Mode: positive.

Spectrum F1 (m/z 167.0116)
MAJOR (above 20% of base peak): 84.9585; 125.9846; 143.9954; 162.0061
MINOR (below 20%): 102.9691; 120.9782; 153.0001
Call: Likely inorganic or metal-containing ion. Retention time: 882 s.

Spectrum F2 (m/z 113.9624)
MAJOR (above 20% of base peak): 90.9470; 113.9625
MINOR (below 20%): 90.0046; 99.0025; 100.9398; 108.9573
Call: Likely inorganic or metal-containing ion. A better scan would help confirm this. Retention time: 885 s.

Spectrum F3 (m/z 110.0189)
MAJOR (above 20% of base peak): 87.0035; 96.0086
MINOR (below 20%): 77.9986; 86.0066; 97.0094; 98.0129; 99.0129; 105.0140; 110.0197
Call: Likely magnesium adduct ion: MgC2H7O2Na+. Retention time: 885 s.

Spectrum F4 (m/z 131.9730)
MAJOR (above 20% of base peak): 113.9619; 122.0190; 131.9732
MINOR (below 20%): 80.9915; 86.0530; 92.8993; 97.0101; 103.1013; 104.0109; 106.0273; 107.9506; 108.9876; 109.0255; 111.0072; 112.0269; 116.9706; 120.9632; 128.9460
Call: Likely iron adduct ion: FeC2H6NO2+. A better scan would help confirm this. Retention time: 886 s.

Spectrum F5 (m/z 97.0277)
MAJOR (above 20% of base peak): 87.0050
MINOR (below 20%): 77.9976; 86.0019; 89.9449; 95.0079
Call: Tentative composition C5H5O2+. A better scan would help confirm this. Some main peaks are unassigned, so the spectrum may be mixed. Retention time: 887 s.

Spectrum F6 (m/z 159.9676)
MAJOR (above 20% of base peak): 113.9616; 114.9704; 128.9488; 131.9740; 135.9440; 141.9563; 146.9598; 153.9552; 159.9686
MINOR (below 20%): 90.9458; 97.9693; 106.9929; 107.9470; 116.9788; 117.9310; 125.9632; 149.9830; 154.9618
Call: Likely inorganic or metal-containing ion. Retention time: 891 s.

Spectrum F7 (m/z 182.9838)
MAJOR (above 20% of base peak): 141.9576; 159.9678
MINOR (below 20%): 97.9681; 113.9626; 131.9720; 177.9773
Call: Likely inorganic or metal-containing ion. Retention time: 893 s.

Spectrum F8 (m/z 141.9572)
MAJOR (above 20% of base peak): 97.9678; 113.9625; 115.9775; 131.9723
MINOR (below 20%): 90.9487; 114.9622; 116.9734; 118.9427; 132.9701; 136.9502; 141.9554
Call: Likely inorganic or metal-containing ion. Retention time: 893 s.

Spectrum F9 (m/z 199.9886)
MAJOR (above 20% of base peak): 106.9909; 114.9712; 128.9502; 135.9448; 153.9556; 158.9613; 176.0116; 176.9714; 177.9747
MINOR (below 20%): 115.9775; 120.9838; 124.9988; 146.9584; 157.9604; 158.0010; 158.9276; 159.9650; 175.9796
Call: Likely inorganic or metal-containing ion. Retention time: 894 s.

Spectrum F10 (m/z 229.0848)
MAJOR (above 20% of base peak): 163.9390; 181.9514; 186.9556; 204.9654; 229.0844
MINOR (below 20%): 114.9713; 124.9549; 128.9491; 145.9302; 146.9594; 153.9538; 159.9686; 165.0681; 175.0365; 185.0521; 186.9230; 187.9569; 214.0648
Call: Likely formula C14H12O3 ([M+H]+, ion C14H13O3+). Some main peaks are unassigned, so the spectrum may be mixed. Retention time: 895 s.

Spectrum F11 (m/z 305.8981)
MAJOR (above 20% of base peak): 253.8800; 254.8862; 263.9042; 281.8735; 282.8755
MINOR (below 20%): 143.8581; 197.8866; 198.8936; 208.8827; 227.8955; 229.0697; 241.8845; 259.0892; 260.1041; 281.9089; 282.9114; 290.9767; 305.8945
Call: Likely inorganic or metal-containing ion. A better scan would help confirm this. Retention time: 897 s.

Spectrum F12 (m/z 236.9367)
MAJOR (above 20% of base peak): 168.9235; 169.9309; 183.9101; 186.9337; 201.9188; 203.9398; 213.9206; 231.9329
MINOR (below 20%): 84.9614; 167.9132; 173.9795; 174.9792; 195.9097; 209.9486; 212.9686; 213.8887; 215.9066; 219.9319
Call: Likely inorganic or metal-containing ion. Retention time: 897 s.

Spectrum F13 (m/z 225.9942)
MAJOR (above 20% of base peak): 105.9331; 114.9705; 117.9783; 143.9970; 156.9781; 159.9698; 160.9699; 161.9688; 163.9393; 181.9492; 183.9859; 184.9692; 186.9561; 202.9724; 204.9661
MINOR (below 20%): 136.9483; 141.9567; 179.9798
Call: Likely inorganic or metal-containing ion. A better scan would help confirm this. Retention time: 897 s.

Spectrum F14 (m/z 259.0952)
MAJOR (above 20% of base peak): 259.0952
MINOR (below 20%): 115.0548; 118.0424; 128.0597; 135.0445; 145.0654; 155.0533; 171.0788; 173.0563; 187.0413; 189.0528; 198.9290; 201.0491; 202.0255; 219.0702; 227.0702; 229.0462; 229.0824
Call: [M+H]+ of C15H14O4; a weak lead is Xanthoxyletin, COc1c2c(cc3oc(=O)ccc13)OC(C)(C)C=C2 or something close to it. Retention time: 898 s.

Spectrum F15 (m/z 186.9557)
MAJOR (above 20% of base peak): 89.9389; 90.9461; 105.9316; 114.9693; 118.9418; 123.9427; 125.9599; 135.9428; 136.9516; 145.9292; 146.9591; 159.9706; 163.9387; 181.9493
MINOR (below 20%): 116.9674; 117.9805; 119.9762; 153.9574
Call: Likely inorganic or metal-containing ion. Retention time: 900 s.

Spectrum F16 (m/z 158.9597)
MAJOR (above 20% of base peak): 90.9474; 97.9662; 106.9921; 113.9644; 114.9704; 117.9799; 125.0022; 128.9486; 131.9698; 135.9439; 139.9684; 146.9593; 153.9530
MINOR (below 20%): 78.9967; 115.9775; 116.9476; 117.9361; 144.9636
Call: Likely inorganic or metal-containing ion. Retention time: 901 s.

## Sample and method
Source: Citrus sinensis
MS platform: maXis 4G
Preparation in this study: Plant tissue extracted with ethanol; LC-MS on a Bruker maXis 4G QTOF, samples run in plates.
Run details: genotype: rootstock: Cleopatra Mandarin; hlb disease rating: 3.5; strain: Temple; material: Roots
Study: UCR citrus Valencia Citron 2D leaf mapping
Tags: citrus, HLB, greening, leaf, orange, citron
